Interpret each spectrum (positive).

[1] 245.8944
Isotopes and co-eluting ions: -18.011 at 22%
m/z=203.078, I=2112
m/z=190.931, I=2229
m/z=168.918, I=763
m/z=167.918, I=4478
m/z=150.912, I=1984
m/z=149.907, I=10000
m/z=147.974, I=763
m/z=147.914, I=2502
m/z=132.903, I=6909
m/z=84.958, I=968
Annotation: Likely inorganic or metal-containing ion. It comes off at 219 s. CE 15.

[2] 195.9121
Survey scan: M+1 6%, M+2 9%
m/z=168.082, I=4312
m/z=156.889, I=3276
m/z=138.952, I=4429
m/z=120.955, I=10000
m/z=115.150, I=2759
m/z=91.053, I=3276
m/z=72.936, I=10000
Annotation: Likely inorganic or metal-containing ion. A better scan would help confirm this. It comes off at 247 s. CE 15.

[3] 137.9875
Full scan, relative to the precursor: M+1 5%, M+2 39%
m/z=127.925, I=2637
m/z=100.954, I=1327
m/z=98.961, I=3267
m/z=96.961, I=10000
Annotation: Likely inorganic or metal-containing ion. A better scan would help confirm this. It comes off at 238 s. CE 15.

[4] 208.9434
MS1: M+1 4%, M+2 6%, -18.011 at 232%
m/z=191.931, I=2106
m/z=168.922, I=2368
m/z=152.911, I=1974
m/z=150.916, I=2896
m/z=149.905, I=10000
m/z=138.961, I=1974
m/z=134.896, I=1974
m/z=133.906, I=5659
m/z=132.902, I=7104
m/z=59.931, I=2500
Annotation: Likely inorganic or metal-containing ion. A better scan would help confirm this. It comes off at 241 s. CE 15.

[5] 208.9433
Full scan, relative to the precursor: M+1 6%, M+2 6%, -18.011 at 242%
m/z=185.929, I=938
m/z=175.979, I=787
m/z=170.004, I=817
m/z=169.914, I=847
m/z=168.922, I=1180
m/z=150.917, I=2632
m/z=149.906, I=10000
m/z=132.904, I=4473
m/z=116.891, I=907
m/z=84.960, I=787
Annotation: Likely inorganic or metal-containing ion. It comes off at 278 s. CE 15.

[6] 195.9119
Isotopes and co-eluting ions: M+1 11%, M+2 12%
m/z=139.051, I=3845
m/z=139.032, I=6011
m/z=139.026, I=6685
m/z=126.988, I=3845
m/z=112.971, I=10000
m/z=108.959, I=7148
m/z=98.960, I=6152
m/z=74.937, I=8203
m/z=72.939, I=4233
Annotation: Likely inorganic or metal-containing ion. A better scan would help confirm this. It comes off at 263 s. CE 15.

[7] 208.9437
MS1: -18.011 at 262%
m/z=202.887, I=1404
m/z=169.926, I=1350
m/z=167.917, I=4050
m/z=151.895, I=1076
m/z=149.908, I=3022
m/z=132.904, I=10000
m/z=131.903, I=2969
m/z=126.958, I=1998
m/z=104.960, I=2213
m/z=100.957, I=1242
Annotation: Likely inorganic or metal-containing ion. A better scan would help confirm this. It comes off at 202 s. CE 15.

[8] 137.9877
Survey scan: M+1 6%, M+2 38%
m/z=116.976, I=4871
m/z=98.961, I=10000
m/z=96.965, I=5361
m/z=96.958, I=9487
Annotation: Likely inorganic or metal-containing ion. A better scan would help confirm this. It comes off at 214 s. CE 15.

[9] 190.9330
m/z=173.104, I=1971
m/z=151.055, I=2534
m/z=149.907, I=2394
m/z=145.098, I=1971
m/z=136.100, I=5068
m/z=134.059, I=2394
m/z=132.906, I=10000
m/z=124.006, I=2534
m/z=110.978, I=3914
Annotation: Likely inorganic or metal-containing ion. A better scan would help confirm this. It comes off at 163 s. CE 15.

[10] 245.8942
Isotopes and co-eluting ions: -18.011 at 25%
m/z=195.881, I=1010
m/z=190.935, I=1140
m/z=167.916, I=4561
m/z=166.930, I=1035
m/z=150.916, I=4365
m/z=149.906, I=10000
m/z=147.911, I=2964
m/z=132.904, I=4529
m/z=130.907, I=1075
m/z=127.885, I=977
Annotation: Likely inorganic or metal-containing ion. It comes off at 234 s. CE 15.

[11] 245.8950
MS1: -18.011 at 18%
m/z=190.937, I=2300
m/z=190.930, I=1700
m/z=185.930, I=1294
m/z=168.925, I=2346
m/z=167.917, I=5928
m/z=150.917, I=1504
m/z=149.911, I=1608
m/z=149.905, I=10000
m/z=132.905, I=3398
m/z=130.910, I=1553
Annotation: Likely inorganic or metal-containing ion. It comes off at 242 s. CE 15.

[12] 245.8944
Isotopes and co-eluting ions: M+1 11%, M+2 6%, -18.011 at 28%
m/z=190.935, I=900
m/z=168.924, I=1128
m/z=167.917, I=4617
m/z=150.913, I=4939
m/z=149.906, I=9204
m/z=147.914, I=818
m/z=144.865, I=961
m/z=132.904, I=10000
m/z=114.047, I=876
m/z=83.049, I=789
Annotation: Likely inorganic or metal-containing ion. It comes off at 279 s. CE 15.

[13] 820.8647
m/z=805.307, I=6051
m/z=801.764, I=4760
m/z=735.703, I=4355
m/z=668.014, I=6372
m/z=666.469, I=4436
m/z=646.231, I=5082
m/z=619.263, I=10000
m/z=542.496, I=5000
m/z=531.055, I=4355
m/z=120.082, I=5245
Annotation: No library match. Formula: undetermined. The spectrum may be mixed. It comes off at 150 s. CE 15.

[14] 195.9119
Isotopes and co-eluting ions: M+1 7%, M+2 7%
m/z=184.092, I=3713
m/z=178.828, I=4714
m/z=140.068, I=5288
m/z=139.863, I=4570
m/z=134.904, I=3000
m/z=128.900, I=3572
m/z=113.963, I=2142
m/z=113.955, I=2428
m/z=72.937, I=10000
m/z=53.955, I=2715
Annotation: Likely inorganic or metal-containing ion. A better scan would help confirm this. It comes off at 253 s. CE 15.

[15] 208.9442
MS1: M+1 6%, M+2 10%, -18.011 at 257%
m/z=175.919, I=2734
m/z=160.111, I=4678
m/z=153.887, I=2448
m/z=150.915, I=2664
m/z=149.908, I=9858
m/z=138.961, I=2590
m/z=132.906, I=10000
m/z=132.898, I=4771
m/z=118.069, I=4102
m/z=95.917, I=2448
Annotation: Likely inorganic or metal-containing ion. A better scan would help confirm this. It comes off at 225 s. CE 15.

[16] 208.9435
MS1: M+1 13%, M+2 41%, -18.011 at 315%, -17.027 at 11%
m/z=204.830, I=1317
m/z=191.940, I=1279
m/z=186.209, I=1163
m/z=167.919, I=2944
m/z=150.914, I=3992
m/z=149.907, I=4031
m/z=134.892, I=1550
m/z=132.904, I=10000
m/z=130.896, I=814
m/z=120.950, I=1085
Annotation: Likely inorganic or metal-containing ion. A better scan would help confirm this. It comes off at 90 s. CE 15.

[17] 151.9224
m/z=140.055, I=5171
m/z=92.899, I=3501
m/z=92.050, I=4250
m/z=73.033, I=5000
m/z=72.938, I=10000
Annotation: Likely inorganic or metal-containing ion. A better scan would help confirm this. It comes off at 82 s. CE 15.

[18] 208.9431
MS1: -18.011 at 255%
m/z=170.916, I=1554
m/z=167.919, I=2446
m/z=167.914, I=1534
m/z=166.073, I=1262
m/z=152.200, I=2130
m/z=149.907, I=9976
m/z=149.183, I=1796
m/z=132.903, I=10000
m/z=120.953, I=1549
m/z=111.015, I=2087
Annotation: Likely inorganic or metal-containing ion. A better scan would help confirm this. It comes off at 81 s. CE 15.

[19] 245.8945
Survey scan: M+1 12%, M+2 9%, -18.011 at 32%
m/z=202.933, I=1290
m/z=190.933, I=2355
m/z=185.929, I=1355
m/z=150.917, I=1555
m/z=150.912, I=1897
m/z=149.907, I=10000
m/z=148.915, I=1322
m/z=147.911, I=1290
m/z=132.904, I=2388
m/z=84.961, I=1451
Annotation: Likely inorganic or metal-containing ion. A better scan would help confirm this. It comes off at 32 s. CE 15.

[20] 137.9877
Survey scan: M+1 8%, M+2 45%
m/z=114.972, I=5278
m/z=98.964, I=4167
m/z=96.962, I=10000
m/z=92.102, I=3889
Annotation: Likely inorganic or metal-containing ion. A better scan would help confirm this. It comes off at 205 s. CE 15.

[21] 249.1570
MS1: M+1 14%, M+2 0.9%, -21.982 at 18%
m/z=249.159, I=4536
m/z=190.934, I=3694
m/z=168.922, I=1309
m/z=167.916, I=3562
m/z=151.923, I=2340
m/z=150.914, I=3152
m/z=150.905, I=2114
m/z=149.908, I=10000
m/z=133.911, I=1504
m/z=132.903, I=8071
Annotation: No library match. Formula: undetermined. It comes off at 129 s. CE 15.

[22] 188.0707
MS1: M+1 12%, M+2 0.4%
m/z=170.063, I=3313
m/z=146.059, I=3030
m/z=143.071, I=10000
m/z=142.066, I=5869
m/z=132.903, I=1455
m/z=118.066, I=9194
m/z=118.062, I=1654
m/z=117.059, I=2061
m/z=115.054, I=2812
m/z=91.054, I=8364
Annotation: Composition C11H10NO2+; not identified further. It comes off at 128 s. CE 15.
Peaks:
91.054 = C7H7+ (loss of C4H3NO2)
115.054 = C9H7+ (loss of C2H3NO2)
118.066 = C8H8N+ (loss of C3H2O2)
142.066 = C10H8N+ (loss of CH2O2)

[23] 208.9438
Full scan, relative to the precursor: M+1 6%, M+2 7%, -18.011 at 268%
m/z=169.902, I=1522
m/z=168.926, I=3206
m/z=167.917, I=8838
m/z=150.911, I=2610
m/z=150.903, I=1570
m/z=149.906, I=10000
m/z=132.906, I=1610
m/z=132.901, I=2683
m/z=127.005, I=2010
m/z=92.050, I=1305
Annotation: Likely inorganic or metal-containing ion. A better scan would help confirm this. It comes off at 259 s. CE 15.

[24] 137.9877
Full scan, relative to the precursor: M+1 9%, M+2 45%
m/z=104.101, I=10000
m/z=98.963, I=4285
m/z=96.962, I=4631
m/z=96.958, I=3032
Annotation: Likely inorganic or metal-containing ion. A better scan would help confirm this. It comes off at 178 s. CE 15.

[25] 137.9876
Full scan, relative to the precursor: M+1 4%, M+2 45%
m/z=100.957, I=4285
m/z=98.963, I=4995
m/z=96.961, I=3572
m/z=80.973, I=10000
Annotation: Likely inorganic or metal-containing ion. A better scan would help confirm this. It comes off at 273 s. CE 15.

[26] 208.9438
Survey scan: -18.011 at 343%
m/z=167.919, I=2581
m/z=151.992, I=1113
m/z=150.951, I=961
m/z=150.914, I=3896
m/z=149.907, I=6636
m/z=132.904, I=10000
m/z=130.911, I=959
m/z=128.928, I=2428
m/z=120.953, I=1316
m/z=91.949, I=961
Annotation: Likely inorganic or metal-containing ion. It comes off at 235 s. CE 15.

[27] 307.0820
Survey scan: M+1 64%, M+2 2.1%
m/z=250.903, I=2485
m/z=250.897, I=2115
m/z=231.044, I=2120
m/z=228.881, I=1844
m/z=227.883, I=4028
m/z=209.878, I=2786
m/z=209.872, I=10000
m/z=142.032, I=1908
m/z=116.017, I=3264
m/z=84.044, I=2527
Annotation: Likely multiply charged ion. Another ion of the same compound would help confirm this. It comes off at 71 s. CE 15.

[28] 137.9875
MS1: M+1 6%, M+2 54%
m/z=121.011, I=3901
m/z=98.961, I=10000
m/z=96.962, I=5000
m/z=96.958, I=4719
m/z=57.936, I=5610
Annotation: Likely inorganic or metal-containing ion. A better scan would help confirm this. It comes off at 262 s. CE 15.

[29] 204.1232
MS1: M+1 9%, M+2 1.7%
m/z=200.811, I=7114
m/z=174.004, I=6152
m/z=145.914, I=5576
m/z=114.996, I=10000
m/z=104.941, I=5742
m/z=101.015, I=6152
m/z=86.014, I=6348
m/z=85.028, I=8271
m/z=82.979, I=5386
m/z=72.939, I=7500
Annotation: Composition C9H18NO4+; not identified further. A better scan would help confirm this. Much of the strong signal is not assigned to this ion. It comes off at 60 s. CE 15.

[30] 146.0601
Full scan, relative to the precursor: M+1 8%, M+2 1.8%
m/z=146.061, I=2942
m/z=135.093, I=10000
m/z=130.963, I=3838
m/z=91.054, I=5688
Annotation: Best ion formula, uncertain: C9H8NO+. It comes off at 129 s. CE 15.

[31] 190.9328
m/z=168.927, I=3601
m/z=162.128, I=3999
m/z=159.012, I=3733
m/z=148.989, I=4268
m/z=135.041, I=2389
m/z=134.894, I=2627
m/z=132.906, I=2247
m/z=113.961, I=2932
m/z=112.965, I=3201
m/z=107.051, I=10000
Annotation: Likely inorganic or metal-containing ion. A better scan would help confirm this. It comes off at 182 s. CE 15.

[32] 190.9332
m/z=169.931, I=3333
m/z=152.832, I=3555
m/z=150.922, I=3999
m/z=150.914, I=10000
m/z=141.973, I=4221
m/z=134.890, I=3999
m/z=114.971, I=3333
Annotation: Likely inorganic or metal-containing ion. A better scan would help confirm this. It comes off at 36 s. CE 15.

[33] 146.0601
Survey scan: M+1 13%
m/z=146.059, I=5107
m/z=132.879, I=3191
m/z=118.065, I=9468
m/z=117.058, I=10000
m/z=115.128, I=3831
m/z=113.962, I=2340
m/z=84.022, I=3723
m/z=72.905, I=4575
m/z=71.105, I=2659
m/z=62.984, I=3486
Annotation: Best ion formula, uncertain: C9H8NO+. Much of the strong signal is not assigned to this ion. It comes off at 103 s. CE 15.

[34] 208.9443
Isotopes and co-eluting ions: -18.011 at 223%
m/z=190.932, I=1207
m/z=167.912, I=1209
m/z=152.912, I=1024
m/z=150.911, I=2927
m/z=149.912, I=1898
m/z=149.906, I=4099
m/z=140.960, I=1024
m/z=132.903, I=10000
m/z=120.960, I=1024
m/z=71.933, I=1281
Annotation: Likely inorganic or metal-containing ion. A better scan would help confirm this. It comes off at 106 s. CE 15.

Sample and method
MS platform: Waters SYNAPT G2-S
